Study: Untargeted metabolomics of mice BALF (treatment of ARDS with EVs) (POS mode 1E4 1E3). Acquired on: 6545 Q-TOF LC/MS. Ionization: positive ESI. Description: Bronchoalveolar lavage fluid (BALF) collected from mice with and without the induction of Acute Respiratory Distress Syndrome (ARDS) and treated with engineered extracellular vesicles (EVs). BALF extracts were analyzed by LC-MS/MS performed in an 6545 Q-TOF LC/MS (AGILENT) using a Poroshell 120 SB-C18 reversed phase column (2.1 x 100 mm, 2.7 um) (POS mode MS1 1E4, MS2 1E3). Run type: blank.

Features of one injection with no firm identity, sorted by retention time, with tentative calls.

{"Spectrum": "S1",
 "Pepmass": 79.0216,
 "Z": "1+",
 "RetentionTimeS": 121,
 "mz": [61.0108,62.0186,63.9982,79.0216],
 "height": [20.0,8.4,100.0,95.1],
 "ann": ["C2H5S+ loss of H2O","","","C2H7OS+ (precursor)"]}
-> Dimethyl sulfoxide, C[S+](C)[O-]; C2H6OS, [M+H]+. No standard was run.
Structure candidates for C2H6OS [M+H]+, most likely first: Dimethyl sulfoxide, C[S+](C)[O-] 0.90 | something else 0.10

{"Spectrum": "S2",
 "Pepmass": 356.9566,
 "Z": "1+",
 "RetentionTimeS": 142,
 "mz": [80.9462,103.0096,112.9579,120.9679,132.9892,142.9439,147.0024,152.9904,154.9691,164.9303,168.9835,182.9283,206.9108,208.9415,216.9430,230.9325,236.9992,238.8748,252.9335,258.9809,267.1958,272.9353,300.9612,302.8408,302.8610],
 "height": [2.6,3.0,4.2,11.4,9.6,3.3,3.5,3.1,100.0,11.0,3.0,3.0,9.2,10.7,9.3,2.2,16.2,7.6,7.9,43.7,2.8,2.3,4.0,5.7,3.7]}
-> Reads as inorganic or metal-containing ion.

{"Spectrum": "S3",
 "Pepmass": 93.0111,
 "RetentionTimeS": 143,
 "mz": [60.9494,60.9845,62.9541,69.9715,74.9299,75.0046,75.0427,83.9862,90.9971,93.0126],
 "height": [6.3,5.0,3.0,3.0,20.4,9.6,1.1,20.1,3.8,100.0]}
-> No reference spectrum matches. No formula scored well. Precursor loses CH4O to 60.9845.

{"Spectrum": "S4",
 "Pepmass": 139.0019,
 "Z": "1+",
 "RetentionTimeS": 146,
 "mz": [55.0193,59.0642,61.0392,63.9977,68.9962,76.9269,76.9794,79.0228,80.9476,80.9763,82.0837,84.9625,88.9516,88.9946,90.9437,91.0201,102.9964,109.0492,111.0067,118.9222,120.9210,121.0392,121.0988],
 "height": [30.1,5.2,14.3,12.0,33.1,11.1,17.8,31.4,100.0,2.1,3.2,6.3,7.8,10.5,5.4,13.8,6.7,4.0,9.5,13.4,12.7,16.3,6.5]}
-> Composition C6H3O4+; not identified further. This scan alone may not settle the call. Much of the strong signal is not assigned to this ion.

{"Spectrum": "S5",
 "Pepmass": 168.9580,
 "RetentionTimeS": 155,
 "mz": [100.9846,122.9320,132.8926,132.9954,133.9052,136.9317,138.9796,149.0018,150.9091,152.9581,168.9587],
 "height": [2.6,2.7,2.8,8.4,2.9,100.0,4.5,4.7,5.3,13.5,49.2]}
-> Reads as inorganic or metal-containing ion. This scan alone may not settle the call.

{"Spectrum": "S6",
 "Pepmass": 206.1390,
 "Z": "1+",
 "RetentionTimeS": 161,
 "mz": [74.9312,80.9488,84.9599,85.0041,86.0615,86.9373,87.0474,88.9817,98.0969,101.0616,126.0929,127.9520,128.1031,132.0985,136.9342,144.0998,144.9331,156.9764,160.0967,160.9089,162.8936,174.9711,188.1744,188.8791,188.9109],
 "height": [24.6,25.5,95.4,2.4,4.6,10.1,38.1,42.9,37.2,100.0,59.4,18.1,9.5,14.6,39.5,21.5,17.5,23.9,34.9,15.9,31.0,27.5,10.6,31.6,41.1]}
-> Tentative composition C9H20NO4+. Much of the strong signal is not assigned to this ion.

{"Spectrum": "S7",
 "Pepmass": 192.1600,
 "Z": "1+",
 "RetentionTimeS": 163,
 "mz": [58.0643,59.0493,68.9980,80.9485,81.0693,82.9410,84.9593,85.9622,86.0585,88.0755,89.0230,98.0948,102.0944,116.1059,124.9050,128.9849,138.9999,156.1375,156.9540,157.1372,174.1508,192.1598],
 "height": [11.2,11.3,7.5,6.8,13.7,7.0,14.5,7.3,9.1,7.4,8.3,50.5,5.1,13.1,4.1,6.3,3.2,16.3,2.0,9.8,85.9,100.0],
 "ann": ["C3H8N+","C3H7O+","","","C6H9+","","","","C4H8NO+","C4H10NO+","C3H5O3+","C6H12N+ loss of C3H10O3","","C6H14NO+ loss of C3H8O2","","","","C9H18NO+ loss of 2 H2O","","","","C9H22NO3+ (precursor)"]}
-> Likely Triisopropanolamine, CC(O)CN(CC(C)O)CC(C)O (C9H21NO3, [M+H]+).
Structure candidates for C9H21NO3 [M+H]+, most likely first: Triisopropanolamine, CC(O)CN(CC(C)O)CC(C)O 0.83 | something else 0.17

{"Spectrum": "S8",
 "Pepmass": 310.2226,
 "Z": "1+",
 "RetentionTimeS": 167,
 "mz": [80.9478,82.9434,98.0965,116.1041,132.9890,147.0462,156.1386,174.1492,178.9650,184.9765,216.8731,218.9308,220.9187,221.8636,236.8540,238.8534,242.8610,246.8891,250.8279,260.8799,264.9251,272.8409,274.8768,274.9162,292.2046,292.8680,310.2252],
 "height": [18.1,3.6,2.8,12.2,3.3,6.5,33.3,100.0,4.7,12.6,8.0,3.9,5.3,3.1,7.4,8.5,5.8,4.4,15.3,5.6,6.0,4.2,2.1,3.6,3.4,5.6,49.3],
 "ann": ["","","","","","","C9H18NO+","C9H20NO2+","","","","","","","","","","","","","","","","","","","C14H32NO6+ (precursor)"]}
-> C14H32NO6+; most likely C14H31NO6 as [M+H]+. No structure assigned. This scan alone may not settle the call.

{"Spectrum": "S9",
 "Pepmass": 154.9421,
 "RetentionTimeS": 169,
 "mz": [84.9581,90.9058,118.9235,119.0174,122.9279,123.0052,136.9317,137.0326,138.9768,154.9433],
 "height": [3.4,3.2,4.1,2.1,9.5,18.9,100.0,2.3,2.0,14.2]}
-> Reads as inorganic or metal-containing ion.

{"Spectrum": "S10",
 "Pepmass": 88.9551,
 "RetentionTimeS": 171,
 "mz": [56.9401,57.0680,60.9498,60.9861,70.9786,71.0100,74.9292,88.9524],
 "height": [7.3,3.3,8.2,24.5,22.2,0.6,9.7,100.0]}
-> Reads as inorganic or metal-containing ion.

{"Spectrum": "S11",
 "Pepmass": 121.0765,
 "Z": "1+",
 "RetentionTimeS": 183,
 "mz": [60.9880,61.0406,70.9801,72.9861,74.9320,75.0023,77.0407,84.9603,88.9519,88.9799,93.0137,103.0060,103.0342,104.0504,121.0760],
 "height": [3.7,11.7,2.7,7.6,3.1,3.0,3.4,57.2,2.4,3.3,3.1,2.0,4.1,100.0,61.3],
 "ann": ["","","","","","","","","","","","","","C7H6N+ loss of NH3","C7H9N2+ (precursor)"]}
-> Tentatively benzamidine, N=C(N)c1ccccc1 or a related isomer (C7H8N2, [M+H]+).
Structure candidates for C7H8N2 [M+H]+, most likely first: benzamidine, N=C(N)c1ccccc1 0.43 | something else 0.57

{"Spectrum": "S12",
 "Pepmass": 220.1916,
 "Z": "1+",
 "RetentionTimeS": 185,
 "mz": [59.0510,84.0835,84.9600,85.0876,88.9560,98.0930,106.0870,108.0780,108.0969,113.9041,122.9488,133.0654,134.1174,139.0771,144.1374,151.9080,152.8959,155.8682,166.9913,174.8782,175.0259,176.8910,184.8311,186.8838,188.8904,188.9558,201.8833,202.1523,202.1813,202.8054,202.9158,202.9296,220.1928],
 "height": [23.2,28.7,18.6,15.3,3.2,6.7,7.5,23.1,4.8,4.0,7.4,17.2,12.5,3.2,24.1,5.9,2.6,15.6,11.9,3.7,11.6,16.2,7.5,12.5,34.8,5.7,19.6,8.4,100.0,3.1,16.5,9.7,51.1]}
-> Tentative composition C11H26NO3+. Much of the strong signal is not assigned to this ion.

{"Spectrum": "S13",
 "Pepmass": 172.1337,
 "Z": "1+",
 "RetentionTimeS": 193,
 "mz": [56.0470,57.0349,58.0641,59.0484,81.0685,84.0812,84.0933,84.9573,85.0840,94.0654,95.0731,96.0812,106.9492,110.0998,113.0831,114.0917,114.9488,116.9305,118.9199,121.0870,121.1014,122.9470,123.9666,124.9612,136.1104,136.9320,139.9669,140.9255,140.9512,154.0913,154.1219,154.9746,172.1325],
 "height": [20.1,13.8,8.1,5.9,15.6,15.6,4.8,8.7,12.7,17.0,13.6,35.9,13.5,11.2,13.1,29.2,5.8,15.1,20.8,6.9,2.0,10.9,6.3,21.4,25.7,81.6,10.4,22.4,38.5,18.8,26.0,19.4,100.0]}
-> C9H18NO2+; most likely C9H17NO2 as [M+H]+. No structure assigned.

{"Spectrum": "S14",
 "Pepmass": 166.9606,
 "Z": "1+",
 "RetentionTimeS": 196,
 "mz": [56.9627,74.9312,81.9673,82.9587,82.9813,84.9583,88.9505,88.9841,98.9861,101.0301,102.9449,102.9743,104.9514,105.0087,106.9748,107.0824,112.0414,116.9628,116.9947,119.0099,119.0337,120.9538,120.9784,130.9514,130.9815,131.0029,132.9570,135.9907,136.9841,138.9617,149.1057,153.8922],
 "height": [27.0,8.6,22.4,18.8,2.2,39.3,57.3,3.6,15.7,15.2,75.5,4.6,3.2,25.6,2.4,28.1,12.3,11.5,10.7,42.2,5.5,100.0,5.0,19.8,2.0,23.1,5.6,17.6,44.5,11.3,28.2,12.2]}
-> Reads as inorganic or metal-containing ion. This scan alone may not settle the call.

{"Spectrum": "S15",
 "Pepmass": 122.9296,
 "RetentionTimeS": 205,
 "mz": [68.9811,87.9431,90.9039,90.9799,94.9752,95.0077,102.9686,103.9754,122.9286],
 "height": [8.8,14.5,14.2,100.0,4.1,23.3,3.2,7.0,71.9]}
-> Reads as inorganic or metal-containing ion.

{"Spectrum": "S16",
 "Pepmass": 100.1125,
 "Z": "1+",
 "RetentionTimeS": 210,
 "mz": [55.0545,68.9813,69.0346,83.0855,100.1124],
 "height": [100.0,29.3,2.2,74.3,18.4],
 "ann": ["C4H7+ loss of C2H7N","","","C6H11+ loss of NH3","C6H14N+ (precursor)"]}
-> Composition C6H14N+; not identified further. This scan alone may not settle the call.
